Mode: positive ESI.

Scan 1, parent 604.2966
116.0707[32] "C5H10NO2+"; 136.0756[57] "C8H10NO+"; 169.1337[55] "C9H17N2O+"; 197.1303[72]; 227.1033[93] "C10H15N2O4+"; 233.1284[78] "C13H17N2O2+"; 261.1242[89] "C14H17N2O3+"; 262.1258[24]; 326.1708[100] "C15H24N3O5+"; 360.1913[46] "C19H26N3O4+"; 441.2335[21] "C20H33N4O7+ (C9H9NO2 lost)"; 489.2334[56] "C24H33N4O7+ (C5H9NO2 lost)"; 490.2365[21]; 604.2957[45] "C29H42N5O9+ (precursor)"
Best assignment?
[M+H]+ of C29H41N5O9; probably beta-casochemotide-1, CC(C)C(NC(=O)C1CCCN1C(=O)C(N)Cc1ccc(O)cc1)C(=O)NC(CCC(=O)O)C(=O)N1CCCC1C(=O)O or a near isomer. Likely class: Polypeptides. Confidence 0.73. Elutes at 112 s.
Structure candidates for C29H41N5O9 [M+H]+, most likely first: beta-casochemotide-1, CC(C)C(NC(=O)C1CCCN1C(=O)C(N)Cc1ccc(O)cc1)C(=O)NC(CCC(=O)O)C(=O)N1CCCC1C(=O)O 0.73; something else 0.27

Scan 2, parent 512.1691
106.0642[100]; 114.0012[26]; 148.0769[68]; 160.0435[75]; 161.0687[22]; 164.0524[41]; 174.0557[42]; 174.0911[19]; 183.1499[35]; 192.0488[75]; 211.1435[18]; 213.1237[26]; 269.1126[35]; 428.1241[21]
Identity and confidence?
No formula scored well. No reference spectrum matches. Elutes at 118 s.

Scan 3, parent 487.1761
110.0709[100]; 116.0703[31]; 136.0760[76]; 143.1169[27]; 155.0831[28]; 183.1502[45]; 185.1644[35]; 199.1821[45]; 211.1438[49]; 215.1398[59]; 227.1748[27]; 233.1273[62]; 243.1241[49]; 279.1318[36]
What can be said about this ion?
Low-mass fragments fit 116.0703 C5H10NO2+. No formula scored well. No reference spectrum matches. Elutes at 115 s.

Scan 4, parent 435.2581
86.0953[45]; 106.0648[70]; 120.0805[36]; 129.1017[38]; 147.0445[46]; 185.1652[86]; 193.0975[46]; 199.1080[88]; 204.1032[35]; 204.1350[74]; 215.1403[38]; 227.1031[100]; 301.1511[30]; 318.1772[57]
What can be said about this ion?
Low-mass fragments fit 120.0805 C8H10N+, 106.0648 C7H8N+, 86.0953 C5H12N+. Possible markers: 120.0805 (phenylalanine immonium), 86.0953 (leucine or isoleucine immonium). No formula scored well. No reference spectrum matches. Elutes at 116 s.

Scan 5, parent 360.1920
103.0550[15] "C8H7+"; 106.0641[15] "C7H8N+"; 116.0697[42] "C5H10NO2+"; 117.0710[17]; 120.0802[100] "C8H10N+"; 121.0840[24]; 137.0627[19]; 160.0465[18]; 187.0856[15] "C11H11N2O+ (C8H15NO3 lost)"; 200.1381[15] "C9H18N3O2+ (C10H8O2 lost)"; 201.1220[18] "C9H17N2O3+ (C10H9NO lost)"; 213.1241[82] "C10H17N2O3+ (C9H9NO lost)"; 217.1329[76] "C13H17N2O+ (C6H9NO3 lost)"; 229.0881[17]
Annotation?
Ion C19H26N3O4+, likely [M+H]+ of C19H25N3O4; structure open. This scan alone may not settle the call. Confidence 0.71. Elutes at 117 s.
Structure candidates for C19H25N3O4 [M+H]+, most likely first: Phe-Pro-Pro, NC(Cc1ccccc1)C(=O)N1CCCC1C(=O)N1CCCC1C(=O)O 0.22; Pro-Phe-Pro, O=C(NC(Cc1ccccc1)C(=O)N1CCCC1C(=O)O)C1CCCN1 0.11; something else 0.67

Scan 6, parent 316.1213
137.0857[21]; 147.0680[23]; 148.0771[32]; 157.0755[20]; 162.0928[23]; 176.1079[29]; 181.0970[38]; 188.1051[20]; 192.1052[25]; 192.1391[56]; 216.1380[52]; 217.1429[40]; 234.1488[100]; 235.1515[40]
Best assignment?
No formula scored well. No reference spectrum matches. Elutes at 115 s.

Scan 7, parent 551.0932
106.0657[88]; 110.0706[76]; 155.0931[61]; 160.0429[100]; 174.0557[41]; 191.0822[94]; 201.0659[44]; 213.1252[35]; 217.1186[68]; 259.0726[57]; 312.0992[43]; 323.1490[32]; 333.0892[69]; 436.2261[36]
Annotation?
Low-mass fragments fit 106.0657 C7H8N+. No formula scored well. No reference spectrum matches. Elutes at 114 s.

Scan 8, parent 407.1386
106.0648[100] "C7H8N+"; 107.0679[8]; 114.0356[5]; 146.0602[4]; 160.0427[12] "C6H10NO2S+"; 163.0869[38] "C9H11N2O+"; 164.0538[4]; 164.0887[3]; 165.0679[2]; 174.0552[7] "C10H8NO2+"; 189.0695[5]; 192.0478[12] "C10H10NOS+"; 211.0744[2]; 350.1159[3]
Which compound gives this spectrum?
[M+H]+ of C18H22N4O5S; a weak lead is CNC(=O)NC(C(=O)NC1C(=O)N2C1SC(C)(C)C2C(=O)O)c1ccccc1 or something close to it. Likely class: Peptidomimetics. Confidence 0.52. Elutes at 114 s.
Structure candidates for C18H22N4O5S [M+H]+, most likely first: CC1(C)SC2C(NC(=O)C(NC(=O)CN)c3ccccc3)C(=O)N2C1C(=O)O 0.30; CNC(=O)NC(C(=O)NC1C(=O)N2C1SC(C)(C)C2C(=O)O)c1ccccc1 0.11; something else 0.59

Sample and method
Organism or sample type: Mus musculus
MS platform: impact
Run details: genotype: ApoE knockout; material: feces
Data set: ApoE-Knockout Mice Hypoxia Antibiotics
Keywords: Fecal, Mouse, Hypoxia
Repository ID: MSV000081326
